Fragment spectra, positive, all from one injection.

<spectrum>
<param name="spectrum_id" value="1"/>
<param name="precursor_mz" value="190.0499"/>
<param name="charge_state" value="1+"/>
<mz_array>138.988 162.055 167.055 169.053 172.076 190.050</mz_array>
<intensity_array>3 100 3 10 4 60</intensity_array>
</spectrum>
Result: Precursor loses CO to 162.055. Likely formula C10H7NO3 ([M+H]+, ion C10H8NO3+). (p = 0.88). RT 1.2 min.
Chance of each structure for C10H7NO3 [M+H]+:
- Kynurenic acid, O=C(O)c1cc(=O)c2ccccc2[nH]1: 0.41
- (8-hydroxyquinolin-2-yl) formate, O=COc1ccc2cccc(O)c2n1: 0.07
- 8-hydroxy-2-methylquinoline-5,6-dione, Cc1ccc2c(n1)C(O)=CC(=O)C2=O: 0.04
- not listed: 0.48

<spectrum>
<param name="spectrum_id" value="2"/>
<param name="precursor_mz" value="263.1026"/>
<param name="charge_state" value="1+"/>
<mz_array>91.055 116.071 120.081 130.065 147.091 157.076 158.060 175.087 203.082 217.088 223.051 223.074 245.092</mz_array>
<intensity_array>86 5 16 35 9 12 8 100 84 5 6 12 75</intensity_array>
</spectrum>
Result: Precursor loses H2O to 245.092, C2H4O2 to 203.082. Assigned ions: 245.092 C13H13N2O3+, 203.082 C11H11N2O2+, 175.087 C10H11N2O+, 130.065 C9H8N+, 120.081 C8H10N+, 91.055 C7H7+. [M+H]+ of C13H14N2O4; a weak lead is O=C(O)CC1NC(=O)C(Cc2ccccc2)NC1=O or something close to it. Likely class: Carboxylic acids and derivatives. (p = 0.64). RT 1.2 min.
Chance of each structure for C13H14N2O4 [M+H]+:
- O=C(O)CC1NC(=O)C(Cc2ccccc2)NC1=O: 0.64
- 6-amino-3-benzyl-1,4-oxazocane-2,5,8-trione, NC1CC(=O)OC(=O)C(Cc2ccccc2)NC1=O: 0.06
- not listed: 0.30

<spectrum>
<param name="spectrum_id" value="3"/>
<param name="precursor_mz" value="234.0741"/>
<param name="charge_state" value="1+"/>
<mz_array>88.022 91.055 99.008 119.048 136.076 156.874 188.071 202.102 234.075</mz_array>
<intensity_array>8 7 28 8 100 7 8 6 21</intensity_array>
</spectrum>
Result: Best ion formula, uncertain: C10H13NNaO4+. This ion alone may not settle the call. (p = 0.59). RT 1.3 min.

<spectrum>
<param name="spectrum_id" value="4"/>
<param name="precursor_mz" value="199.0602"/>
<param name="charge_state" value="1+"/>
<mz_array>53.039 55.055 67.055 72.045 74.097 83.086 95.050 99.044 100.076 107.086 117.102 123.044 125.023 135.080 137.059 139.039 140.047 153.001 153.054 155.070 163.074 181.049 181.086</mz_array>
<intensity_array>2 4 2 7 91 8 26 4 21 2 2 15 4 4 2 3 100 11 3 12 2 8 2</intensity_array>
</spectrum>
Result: Precursor loses CO2 to 155.070. Peaks explained: 155.070 C8H11O3+, 123.044 C7H7O2+, 95.050 C6H7O+, 83.086 C6H11+. Likely Syringic acid, COc1cc(C(=O)O)cc(OC)c1O (C9H10O5, [M+H]+). (p = 0.76). RT 1.5 min.
Chance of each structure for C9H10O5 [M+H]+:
- Syringic acid, COc1cc(C(=O)O)cc(OC)c1O: 0.76
- 3-Hydroxy-4,5-dimethoxybenzoic acid, COc1cc(C(=O)O)cc(O)c1OC: 0.05
- not listed: 0.19

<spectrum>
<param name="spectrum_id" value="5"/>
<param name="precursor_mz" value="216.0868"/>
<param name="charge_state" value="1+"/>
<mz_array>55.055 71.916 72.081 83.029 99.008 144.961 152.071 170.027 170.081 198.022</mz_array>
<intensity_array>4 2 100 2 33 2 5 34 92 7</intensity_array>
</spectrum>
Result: Precursor loses CH2O2 to 170.081. Likely 2-[[(Z)-3-carboxyprop-2-enoyl]amino]-3-methylbutanoic acid, CC(C)C(NC(=O)C=CC(=O)O)C(=O)O (C9H13NO5, [M+H]+). Likely class: Carboxylic acids and derivatives. (p = 0.77). RT 1.6 min.
Chance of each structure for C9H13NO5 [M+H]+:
- 2-[[(Z)-3-carboxyprop-2-enoyl]amino]-3-methylbutanoic acid, CC(C)C(NC(=O)C=CC(=O)O)C(=O)O: 0.77
- 2-[[[(Z)-3-carboxyprop-2-enoyl]amino]methyl]butanoic acid, CCC(CNC(=O)C=CC(=O)O)C(=O)O: 0.04
- not listed: 0.19

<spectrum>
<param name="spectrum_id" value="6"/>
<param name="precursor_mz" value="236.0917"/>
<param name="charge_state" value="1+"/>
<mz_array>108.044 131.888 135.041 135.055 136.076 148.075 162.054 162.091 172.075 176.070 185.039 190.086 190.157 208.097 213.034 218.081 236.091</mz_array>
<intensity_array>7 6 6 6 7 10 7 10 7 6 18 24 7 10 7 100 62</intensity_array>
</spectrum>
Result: Precursor loses H2O to 218.081, CH2O2 to 190.086, C2H2O3 to 162.091. Composition C12H14NO4+; not identified further. A better scan would help confirm this. (p = 0.98). RT 1.6 min.

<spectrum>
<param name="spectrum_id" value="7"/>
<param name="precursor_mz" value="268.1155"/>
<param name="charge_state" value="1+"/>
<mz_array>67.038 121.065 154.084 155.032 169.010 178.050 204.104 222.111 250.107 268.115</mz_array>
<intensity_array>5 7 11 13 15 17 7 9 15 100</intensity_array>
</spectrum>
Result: Precursor loses H2O to 250.107, CH2O2 to 222.111. Peaks explained: 169.010 C5H6NaO5+, 155.032 C5H8NaO4+, 154.084 C6H13NNaO2+. Likely formula C11H19NO5 ([M+Na]+, ion C11H19NNaO5+). Likely class: Carboxylic acids and derivatives. (p = 0.97). RT 1.7 min.

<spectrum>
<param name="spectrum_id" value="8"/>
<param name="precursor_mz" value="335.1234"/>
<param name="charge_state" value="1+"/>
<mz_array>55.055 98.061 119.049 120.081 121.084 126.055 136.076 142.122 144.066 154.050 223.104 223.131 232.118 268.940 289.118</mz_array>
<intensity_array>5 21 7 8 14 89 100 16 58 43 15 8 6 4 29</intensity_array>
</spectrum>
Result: Precursor loses CH2O2 to 289.118. Fragment formulas: 154.050 C7H8NO3+, 144.066 C6H10NO3+, 136.076 C8H10NO+, 126.055 C6H8NO2+. Best ion formula, uncertain: C16H19N2O6+. Likely class: Carboxylic acids and derivatives. (p = 0.54). RT 1.9 min.

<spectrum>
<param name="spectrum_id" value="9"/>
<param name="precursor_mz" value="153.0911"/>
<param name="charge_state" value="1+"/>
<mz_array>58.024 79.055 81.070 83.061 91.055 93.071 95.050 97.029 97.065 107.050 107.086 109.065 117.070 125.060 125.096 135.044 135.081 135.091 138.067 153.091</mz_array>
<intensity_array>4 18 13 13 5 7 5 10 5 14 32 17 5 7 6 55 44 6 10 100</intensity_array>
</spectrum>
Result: Precursor loses H2O to 135.081, CH2O2 to 107.086, C2H6O to 107.050, C4H8 to 97.029. Main product ions: 135.081 C9H11O+, 107.086 C8H11+. Composition C9H13O2+; not identified further. (p = 1.00). RT 1.9 min.
Chance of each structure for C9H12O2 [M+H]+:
- CC1=CC(=O)CC(C)(C)C1=O: 0.04
- 2-Propenyl 2,4-hexadienoate, C=CCOC(=O)C=CC=CC: 0.03
- C=CCC1=C(C)C(O)CC1=O: 0.03
- not listed: 0.90

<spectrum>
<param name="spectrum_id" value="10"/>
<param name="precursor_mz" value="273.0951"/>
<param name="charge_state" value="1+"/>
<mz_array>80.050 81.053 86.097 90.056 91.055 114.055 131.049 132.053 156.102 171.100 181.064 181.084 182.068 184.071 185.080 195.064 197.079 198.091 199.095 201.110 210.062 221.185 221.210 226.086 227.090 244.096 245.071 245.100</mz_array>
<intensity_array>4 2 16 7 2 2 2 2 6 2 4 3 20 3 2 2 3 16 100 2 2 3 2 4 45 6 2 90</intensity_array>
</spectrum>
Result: Precursor loses CO to 245.100, CH2O2 to 227.090, C2H2O3 to 199.095. Composition C15H14NO4+; not identified further. The selected precursor is its M+1 isotope peak. RT 2.0 min.

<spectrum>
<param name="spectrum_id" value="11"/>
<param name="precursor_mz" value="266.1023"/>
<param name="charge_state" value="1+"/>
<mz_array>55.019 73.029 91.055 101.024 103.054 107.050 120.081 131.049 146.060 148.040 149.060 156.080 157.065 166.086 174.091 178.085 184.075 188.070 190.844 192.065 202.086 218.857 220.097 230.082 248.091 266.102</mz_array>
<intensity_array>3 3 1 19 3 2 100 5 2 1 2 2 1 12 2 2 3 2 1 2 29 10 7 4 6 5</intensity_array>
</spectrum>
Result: Precursor loses CH2O2 + H2O to 202.086. Fragment formulas: 202.086 C12H12NO2+, 166.086 C9H12NO2+, 120.081 C8H10N+, 101.024 C4H5O3+. Likely N-succinyl-phenylalanine, O=C(O)CCC(=O)NC(Cc1ccccc1)C(=O)O (C13H15NO5, [M+H]+). Likely class: Carboxylic acids and derivatives. (p = 0.74). RT 2.1 min.
Chance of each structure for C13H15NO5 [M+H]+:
- N-succinyl-phenylalanine, O=C(O)CCC(=O)NC(Cc1ccccc1)C(=O)O: 0.74
- not listed: 0.26

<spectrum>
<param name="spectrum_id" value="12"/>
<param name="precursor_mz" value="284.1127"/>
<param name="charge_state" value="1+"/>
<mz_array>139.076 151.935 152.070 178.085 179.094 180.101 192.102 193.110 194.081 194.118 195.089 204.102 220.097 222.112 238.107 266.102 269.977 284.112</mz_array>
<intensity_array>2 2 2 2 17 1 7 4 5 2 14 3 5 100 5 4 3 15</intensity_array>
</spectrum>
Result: Fragments: 238.107 C12H16NO4+, 222.112 C12H16NO3+, 220.097 C12H14NO3+, 194.081 C10H12NO3+, 192.102 C11H14NO2+. Likely formula C13H17NO6 ([M+H]+, ion C13H18NO6+). (p = 0.85). RT 2.2 min.

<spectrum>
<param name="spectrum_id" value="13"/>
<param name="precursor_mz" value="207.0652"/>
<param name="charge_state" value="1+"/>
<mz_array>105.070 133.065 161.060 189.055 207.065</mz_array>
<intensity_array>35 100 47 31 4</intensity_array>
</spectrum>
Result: Precursor loses H2O to 189.055, CH2O2 to 161.060, C2H2O3 to 133.065. Assigned ions: 189.055 C11H9O3+, 161.060 C10H9O2+, 133.065 C9H9O+, 105.070 C8H9+. Likely formula C11H10O4 ([M+H]+, ion C11H11O4+). (p = 0.88). RT 2.2 min.

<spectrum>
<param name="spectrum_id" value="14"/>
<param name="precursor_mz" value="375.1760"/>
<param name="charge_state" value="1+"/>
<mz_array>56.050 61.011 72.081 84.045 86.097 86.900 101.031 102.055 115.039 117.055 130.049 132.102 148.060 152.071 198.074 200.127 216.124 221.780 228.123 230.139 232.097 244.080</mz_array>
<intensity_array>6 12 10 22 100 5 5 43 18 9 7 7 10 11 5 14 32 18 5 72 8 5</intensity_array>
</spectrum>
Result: Ranked ion formulas (unconfirmed): C16H27N2O8+, score 0.58. The first would be C16H26N2O8 as [M+H]+. Assuming C16H27N2O8+: peaks explained: 230.139 C11H20NO4+, 216.124 C10H18NO4+, 115.039 C5H7O3+, 102.055 C4H8NO2+, 86.097 C5H12N+, 84.045 C4H6NO+. RT 2.2 min.

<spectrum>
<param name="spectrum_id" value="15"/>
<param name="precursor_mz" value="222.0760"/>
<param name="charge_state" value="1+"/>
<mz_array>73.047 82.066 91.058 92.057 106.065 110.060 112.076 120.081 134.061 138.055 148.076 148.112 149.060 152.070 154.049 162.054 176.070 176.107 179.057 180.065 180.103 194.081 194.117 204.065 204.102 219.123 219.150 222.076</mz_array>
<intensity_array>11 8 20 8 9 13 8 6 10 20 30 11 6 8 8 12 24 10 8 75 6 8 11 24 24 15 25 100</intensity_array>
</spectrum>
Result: Precursor loses H2O to 204.065, C2H2O to 180.065, C2H4O2 to 162.054, C2H2O3 to 148.076. Assigned ions: 204.065 C11H10NO3+, 180.065 C9H10NO3+, 148.076 C9H10NO+. Likely formula C11H11NO4 ([M+H]+, ion C11H12NO4+). (p = 0.74). RT 2.3 min.

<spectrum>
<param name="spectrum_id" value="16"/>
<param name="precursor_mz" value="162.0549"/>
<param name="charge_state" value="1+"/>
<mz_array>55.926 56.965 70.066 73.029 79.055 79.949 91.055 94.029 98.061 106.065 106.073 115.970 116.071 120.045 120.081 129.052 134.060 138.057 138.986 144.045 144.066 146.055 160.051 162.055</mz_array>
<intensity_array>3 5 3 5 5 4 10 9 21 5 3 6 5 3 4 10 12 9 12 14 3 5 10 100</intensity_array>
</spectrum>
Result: Precursor loses H2O to 144.045, CO to 134.060, C2H2O to 120.045. Assigned ions: 144.045 C9H6NO+, 134.060 C8H8NO+, 91.055 C7H7+. Composition C9H8NO2+; not identified further. RT 2.3 min.

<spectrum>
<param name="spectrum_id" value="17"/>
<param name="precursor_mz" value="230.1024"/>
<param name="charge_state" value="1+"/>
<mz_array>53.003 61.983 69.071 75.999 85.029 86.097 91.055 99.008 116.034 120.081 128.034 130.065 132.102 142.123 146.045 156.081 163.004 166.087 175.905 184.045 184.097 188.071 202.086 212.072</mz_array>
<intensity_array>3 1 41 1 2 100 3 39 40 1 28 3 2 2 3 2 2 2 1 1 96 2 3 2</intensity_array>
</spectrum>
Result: Precursor loses CH2O2 to 184.097. Fragment formulas: 184.097 C9H14NO3+, 86.097 C5H12N+, 69.071 C5H9+. [M+H]+ of C10H15NO5; a weak lead is 2-[[(Z)-3-carboxyprop-2-enoyl]amino]-3-methylpentanoic acid, CCC(C)C(NC(=O)C=CC(=O)O)C(=O)O or something close to it. (p = 0.59). RT 2.3 min.
Chance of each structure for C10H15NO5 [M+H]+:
- 2-[[(Z)-3-carboxyprop-2-enoyl]amino]-3-methylpentanoic acid, CCC(C)C(NC(=O)C=CC(=O)O)C(=O)O: 0.59
- not listed: 0.41

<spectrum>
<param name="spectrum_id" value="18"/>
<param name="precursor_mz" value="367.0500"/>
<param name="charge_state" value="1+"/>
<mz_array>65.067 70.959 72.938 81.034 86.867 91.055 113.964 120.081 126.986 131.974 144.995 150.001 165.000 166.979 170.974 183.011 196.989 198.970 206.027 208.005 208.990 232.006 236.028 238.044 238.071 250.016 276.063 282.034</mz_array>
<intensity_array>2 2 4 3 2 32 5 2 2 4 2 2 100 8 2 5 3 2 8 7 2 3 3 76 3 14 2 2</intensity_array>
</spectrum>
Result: By mass alone: 91.055 C7H7+. Commonly read as 91.055 (benzyl or tropylium), though other structures fit. Ranked ion formulas (unconfirmed): C17H11N4O4S+, score 0.17. RT 2.3 min.

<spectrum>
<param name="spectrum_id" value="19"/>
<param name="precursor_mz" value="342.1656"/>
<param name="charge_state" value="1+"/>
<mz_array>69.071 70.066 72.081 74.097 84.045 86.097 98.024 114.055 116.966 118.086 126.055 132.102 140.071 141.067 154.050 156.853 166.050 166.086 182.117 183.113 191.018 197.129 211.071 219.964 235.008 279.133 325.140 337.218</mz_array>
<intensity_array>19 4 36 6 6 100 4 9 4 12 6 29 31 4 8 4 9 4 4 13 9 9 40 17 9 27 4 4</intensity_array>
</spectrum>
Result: Ranked ion formulas (unconfirmed): C15H24N3O6+, score 0.86. The first would be C15H23N3O6 as [M+H]+. Assuming C15H24N3O6+: main product ions: 211.071 C9H11N2O4+, 86.097 C5H12N+. RT 2.3 min.

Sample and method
Organisms in the study include: Botrytis cinerea, Bacillus subtilis
Acquired on: Q Exactive HF
Method: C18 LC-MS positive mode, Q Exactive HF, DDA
Project: Botrytis-Bacillus - Interaction
Tags: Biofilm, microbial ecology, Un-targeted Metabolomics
